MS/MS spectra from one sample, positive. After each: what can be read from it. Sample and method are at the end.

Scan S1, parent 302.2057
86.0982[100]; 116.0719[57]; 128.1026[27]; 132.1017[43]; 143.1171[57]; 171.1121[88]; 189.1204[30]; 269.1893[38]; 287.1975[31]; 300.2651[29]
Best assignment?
Unknown. RT = 2.4 min

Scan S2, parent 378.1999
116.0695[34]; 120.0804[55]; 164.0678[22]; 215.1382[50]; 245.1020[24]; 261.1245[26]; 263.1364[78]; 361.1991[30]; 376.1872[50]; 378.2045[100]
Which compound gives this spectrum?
Ranked ion formulas (unconfirmed): C19H28N3O5+ 0.08. By mass alone: 120.0804 C8H10N+, 116.0695 C5H10NO2+. RT = 2.4 min

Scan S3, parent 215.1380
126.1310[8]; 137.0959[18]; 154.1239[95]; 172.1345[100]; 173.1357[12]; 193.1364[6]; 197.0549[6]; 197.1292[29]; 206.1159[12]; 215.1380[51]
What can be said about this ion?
The ion is C10H19N2O3+. A better scan would help confirm this. RT = 2.5 min

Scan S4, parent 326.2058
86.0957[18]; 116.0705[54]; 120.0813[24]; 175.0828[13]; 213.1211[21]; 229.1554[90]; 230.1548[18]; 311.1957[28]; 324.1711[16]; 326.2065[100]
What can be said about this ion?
Ion C16H28N3O4+, likely [M+H]+ of C16H27N3O4; structure open. A better scan would help confirm this. Estimated probability 0.80. RT = 2.5 min

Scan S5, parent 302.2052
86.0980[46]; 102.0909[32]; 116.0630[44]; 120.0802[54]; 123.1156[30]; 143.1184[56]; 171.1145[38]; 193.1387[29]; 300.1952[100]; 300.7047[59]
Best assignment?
The ion is C14H28N3O4+. A better scan would help confirm this. Some main peaks are unassigned, so the spectrum may be mixed. RT = 2.5 min

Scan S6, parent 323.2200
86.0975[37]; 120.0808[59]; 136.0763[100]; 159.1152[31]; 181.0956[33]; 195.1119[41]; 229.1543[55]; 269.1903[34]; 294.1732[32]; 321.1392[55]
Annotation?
Losses from the precursor: 3 H2O to 269.1903. By mass alone: 120.0808 C8H10N+. RT = 2.5 min

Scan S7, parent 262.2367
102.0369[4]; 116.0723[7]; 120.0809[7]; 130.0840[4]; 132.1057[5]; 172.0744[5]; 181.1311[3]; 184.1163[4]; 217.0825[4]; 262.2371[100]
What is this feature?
Best ion formula, uncertain: C14H32NO3+. RT = 2.5 min

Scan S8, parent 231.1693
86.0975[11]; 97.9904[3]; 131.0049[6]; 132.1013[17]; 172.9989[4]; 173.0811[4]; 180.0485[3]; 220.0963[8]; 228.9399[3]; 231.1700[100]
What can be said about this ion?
Ion C11H23N2O3+, likely [M+H]+ of C11H22N2O3; structure open. RT = 2.5 min

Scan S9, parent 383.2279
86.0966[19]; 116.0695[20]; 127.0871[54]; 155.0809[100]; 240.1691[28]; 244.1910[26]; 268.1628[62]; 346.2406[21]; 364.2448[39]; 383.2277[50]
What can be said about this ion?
Fragment formulas: 268.1628 C13H22N3O3+, 155.0809 C7H11N2O2+, 127.0871 C6H11N2O+. Best ion formula, uncertain: C18H31N4O5+. Estimated probability 0.58. RT = 2.5 min.
Possible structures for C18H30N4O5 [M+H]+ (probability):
CCC(C)C(NC(=O)C1CCCN1C(=O)CN)C(=O)N1CCCC1C(=O)O 19%
CC(C)CC(NC(=O)C1CCCN1C(=O)CN)C(=O)N1CCCC1C(=O)O (in silico) 3%
something else 78%

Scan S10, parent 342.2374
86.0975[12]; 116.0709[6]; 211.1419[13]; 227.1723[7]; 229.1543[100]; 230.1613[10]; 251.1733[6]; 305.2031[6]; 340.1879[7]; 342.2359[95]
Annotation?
Peaks explained: 251.1733 C14H23N2O2+, 229.1543 C11H21N2O3+, 211.1419 C11H19N2O2+, 116.0709 C5H10NO2+. [M+H]+ of C17H31N3O4; probably diprotin A, CCC(C)C(N)C(=O)N1CCCC1C(=O)NC(C(=O)O)C(C)CC or a near isomer. Likely class: Carboxylic acids and derivatives. Estimated probability 0.89. RT = 2.5 min.
Possible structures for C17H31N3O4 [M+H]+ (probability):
diprotin A, CCC(C)C(N)C(=O)N1CCCC1C(=O)NC(C(=O)O)C(C)CC 31%
Leu-Pro-Ile, CCC(C)C(NC(=O)C1CCCN1C(=O)C(N)CC(C)C)C(=O)O 6%
Ile-Pro-Leu, CCC(C)C(N)C(=O)N1CCCC1C(=O)NC(CC(C)C)C(=O)O 4%
Leu-Pro-Leu, CC(C)CC(N)C(=O)N1CCCC1C(=O)NC(CC(C)C)C(=O)O 3%
something else 56%

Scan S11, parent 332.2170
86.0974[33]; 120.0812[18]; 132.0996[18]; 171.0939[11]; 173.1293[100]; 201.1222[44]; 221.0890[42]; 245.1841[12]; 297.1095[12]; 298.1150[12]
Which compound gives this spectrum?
Main product ions: 245.1841 C12H25N2O3+, 201.1222 C9H17N2O3+, 120.0812 C8H10N+. Best ion formula, uncertain: C15H30N3O5+. RT = 2.5 min

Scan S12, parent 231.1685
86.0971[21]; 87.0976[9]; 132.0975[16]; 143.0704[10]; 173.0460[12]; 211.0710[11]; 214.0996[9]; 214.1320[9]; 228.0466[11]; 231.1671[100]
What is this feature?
By mass alone: 143.0704 C7H11O3+. RT = 2.5 min

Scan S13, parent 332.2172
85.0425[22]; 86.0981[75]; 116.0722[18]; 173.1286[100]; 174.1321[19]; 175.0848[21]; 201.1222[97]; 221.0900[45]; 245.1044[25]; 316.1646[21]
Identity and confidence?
Main product ions: 201.1222 C9H17N2O3+, 173.1286 C8H17N2O2+. Best ion formula, uncertain: C15H30N3O5+. RT = 2.5 min

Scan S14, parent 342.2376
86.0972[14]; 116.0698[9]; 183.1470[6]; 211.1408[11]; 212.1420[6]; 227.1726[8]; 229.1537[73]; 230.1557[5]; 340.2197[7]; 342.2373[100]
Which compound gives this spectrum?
Ion C17H32N3O4+, likely [M+H]+ of C17H31N3O4; structure open. A better scan would help confirm this. Estimated probability 0.86. RT = 2.5 min.
Possible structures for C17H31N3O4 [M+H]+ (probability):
diprotin A, CCC(C)C(N)C(=O)N1CCCC1C(=O)NC(C(=O)O)C(C)CC 19%
Leu-Pro-Ile, CCC(C)C(NC(=O)C1CCCN1C(=O)C(N)CC(C)C)C(=O)O 3%
Ile-Pro-Leu, CCC(C)C(N)C(=O)N1CCCC1C(=O)NC(CC(C)C)C(=O)O 3%
something else 75%

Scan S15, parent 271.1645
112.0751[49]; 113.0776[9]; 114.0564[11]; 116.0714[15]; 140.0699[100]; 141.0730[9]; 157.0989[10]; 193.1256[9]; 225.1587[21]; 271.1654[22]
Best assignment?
Ion C13H23N2O4+, likely [M+H]+ of C13H22N2O4; structure open. Estimated probability 0.84. RT = 2.5 min

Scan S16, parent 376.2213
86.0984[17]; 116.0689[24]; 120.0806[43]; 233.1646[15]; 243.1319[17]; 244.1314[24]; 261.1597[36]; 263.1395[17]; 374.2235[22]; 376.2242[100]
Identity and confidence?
Main product ions: 263.1395 C14H19N2O3+, 261.1597 C15H21N2O2+, 244.1314 C15H18NO2+, 243.1319 C11H19N2O4+, 233.1646 C14H21N2O+, 120.0806 C8H10N+. Ion C20H30N3O4+, likely [M+H]+ of C20H29N3O4; structure open. Estimated probability 0.82. RT = 2.5 min.
Possible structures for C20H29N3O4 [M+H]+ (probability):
Leu-Phe-Pro, CC(C)CC(N)C(=O)NC(Cc1ccccc1)C(=O)N1CCCC1C(=O)O 20%
Ile-Phe-Pro, CCC(C)C(N)C(=O)NC(Cc1ccccc1)C(=O)N1CCCC1C(=O)O 19%
Phe-Leu-Pro, CC(C)CC(NC(=O)C(N)Cc1ccccc1)C(=O)N1CCCC1C(=O)O 5%
Phe-Ile-Pro, CCC(C)C(NC(=O)C(N)Cc1ccccc1)C(=O)N1CCCC1C(=O)O 4%
something else 52%

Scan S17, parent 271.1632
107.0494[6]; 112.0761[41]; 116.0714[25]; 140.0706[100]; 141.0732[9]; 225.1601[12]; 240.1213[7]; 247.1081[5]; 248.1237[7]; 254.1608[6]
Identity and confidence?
Assigned ions: 140.0706 C7H10NO2+, 116.0714 C5H10NO2+, 112.0761 C6H10NO+. Ion C13H23N2O4+, likely [M+H]+ of C13H22N2O4; structure open. Estimated probability 0.77. RT = 2.6 min

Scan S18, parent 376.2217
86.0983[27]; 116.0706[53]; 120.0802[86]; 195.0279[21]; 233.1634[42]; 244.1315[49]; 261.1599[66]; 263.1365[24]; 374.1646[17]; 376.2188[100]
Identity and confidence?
Main product ions: 261.1599 C15H21N2O2+, 120.0802 C8H10N+, 116.0706 C5H10NO2+. Best ion formula, uncertain: C20H30N3O4+. Estimated probability 0.73. RT = 2.6 min.
Possible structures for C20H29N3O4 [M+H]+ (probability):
NCCCCCC(=O)NC(Cc1ccccc1)C(=O)N1CCCC1C(=O)O (in silico) 16%
something else 84%

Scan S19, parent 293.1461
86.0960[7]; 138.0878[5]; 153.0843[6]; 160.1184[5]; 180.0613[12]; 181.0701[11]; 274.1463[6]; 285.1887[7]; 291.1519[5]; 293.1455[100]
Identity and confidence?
Best ion formula, uncertain: C13H22N2NaO4+. This ion alone may not settle the call. RT = 2.6 min

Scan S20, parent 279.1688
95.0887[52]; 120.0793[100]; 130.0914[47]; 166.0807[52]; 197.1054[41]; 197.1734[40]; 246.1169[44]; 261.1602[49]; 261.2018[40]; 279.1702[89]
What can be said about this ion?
Peaks explained: 261.1602 C15H21N2O2+, 197.1054 C13H13N2+, 120.0793 C8H10N+. Best ion formula, uncertain: C15H23N2O3+. Some main peaks are unassigned, so the spectrum may be mixed. RT = 2.6 min

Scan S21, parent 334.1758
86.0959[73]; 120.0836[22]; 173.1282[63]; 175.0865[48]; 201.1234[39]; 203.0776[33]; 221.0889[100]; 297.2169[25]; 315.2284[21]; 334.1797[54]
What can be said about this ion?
By mass alone: 86.0959 C5H12N+. RT = 2.6 min

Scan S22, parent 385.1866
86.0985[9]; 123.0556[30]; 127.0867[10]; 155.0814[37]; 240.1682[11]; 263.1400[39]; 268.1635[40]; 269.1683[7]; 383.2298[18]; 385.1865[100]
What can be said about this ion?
By mass alone: 127.0867 C6H11N2O+. RT = 2.6 min

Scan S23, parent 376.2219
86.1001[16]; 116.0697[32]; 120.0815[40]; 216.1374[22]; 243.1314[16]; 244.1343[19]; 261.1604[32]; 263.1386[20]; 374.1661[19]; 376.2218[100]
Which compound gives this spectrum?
Fragments: 261.1604 C15H21N2O2+, 216.1374 C14H18NO+, 120.0815 C8H10N+, 116.0697 C5H10NO2+. Best ion formula, uncertain: C20H30N3O4+. Estimated probability 0.65. RT = 2.6 min.
Possible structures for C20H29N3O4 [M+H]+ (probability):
Leu-Phe-Pro, CC(C)CC(N)C(=O)NC(Cc1ccccc1)C(=O)N1CCCC1C(=O)O 20%
Ile-Phe-Pro, CCC(C)C(N)C(=O)NC(Cc1ccccc1)C(=O)N1CCCC1C(=O)O 19%
Phe-Leu-Pro, CC(C)CC(NC(=O)C(N)Cc1ccccc1)C(=O)N1CCCC1C(=O)O 6%
Phe-Ile-Pro, CCC(C)C(NC(=O)C(N)Cc1ccccc1)C(=O)N1CCCC1C(=O)O 4%
something else 51%

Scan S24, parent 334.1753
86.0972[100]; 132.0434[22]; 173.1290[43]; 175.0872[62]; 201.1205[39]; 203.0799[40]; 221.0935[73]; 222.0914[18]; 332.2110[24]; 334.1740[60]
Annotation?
Fragment formulas: 203.0799 C11H11N2O2+, 175.0872 C10H11N2O+, 173.1290 C8H17N2O2+, 86.0972 C5H12N+. Ion C17H24N3O4+, likely [M+H]+ of C17H23N3O4; structure open. Estimated probability 0.75. RT = 2.6 min

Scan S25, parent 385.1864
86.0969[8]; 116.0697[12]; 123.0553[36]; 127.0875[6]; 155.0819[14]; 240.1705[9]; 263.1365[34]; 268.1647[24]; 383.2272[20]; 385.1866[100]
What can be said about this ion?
By mass alone: 116.0697 C5H10NO2+, 86.0969 C5H12N+. RT = 2.6 min

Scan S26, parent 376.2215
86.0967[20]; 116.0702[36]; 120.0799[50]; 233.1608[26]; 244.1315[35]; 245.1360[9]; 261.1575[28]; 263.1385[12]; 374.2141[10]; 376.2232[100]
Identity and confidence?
Peaks explained: 261.1575 C15H21N2O2+, 244.1315 C15H18NO2+, 120.0799 C8H10N+, 116.0702 C5H10NO2+. Ion C20H30N3O4+, likely [M+H]+ of C20H29N3O4; structure open. Estimated probability 0.85. RT = 2.6 min.
Possible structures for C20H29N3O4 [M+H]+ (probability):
Leu-Phe-Pro, CC(C)CC(N)C(=O)NC(Cc1ccccc1)C(=O)N1CCCC1C(=O)O 20%
Ile-Phe-Pro, CCC(C)C(N)C(=O)NC(Cc1ccccc1)C(=O)N1CCCC1C(=O)O 20%
Phe-Leu-Pro, CC(C)CC(NC(=O)C(N)Cc1ccccc1)C(=O)N1CCCC1C(=O)O 7%
Phe-Ile-Pro, CCC(C)C(NC(=O)C(N)Cc1ccccc1)C(=O)N1CCCC1C(=O)O 7%
something else 46%

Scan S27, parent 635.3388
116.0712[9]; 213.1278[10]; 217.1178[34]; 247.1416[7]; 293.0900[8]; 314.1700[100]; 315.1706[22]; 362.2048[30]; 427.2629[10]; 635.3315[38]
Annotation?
Best ion formula, uncertain: C30H47N6O9+. A better scan would help confirm this. Estimated probability 0.73. RT = 2.6 min

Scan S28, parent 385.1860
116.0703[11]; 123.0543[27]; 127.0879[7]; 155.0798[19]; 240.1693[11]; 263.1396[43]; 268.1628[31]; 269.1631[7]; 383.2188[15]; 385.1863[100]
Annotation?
By mass alone: 116.0703 C5H10NO2+. RT = 2.6 min

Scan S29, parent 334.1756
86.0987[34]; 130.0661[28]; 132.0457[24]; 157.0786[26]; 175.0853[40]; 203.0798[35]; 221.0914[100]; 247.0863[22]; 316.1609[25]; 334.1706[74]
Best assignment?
Unknown. RT = 2.6 min

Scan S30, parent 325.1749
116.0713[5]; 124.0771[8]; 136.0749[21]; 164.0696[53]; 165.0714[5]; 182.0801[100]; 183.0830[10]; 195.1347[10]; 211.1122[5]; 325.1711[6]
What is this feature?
Best ion formula, uncertain: C16H25N2O5+. A better scan would help confirm this. Estimated probability 0.66. RT = 2.7 min

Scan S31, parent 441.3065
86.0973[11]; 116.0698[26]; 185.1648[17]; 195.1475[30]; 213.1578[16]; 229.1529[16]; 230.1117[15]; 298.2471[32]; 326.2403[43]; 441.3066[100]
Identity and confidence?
Fragments: 326.2403 C17H32N3O3+, 298.2471 C16H32N3O2+, 195.1475 C11H19N2O+. Best ion formula, uncertain: C22H41N4O5+. Estimated probability 0.65. RT = 2.7 min

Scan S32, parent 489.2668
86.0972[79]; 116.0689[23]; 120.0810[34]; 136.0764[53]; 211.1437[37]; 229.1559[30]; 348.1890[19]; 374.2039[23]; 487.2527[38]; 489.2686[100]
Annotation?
By mass alone: 120.0810 C8H10N+, 86.0972 C5H12N+. RT = 2.7 min

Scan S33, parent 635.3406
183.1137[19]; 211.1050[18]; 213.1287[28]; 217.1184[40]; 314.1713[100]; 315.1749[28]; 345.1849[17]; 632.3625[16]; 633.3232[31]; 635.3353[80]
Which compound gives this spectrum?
Best ion formula, uncertain: C30H47N6O9+. A better scan would help confirm this. Estimated probability 0.71. RT = 2.7 min

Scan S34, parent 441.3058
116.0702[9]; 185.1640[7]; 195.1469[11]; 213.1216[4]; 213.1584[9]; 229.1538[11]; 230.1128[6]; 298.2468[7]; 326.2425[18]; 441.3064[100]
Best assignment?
Main product ions: 326.2425 C17H32N3O3+, 229.1538 C11H21N2O3+. Ion C22H41N4O5+, likely [M+H]+ of C22H40N4O5; structure open. Estimated probability 0.71. RT = 2.7 min

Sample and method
Sample origin: Mus musculus
Acquired on: maXis
This injection: material: feces; time: 5 months; health: FVB, NASH driven HCC, no IgA; genotype: Iga knockout; treatment: high-fat diet; antibiotics: none; strain: FVB; extract: ethanol-water (9:1); method: reverse phase C18, ESI positive, maXis Impact HD
Study: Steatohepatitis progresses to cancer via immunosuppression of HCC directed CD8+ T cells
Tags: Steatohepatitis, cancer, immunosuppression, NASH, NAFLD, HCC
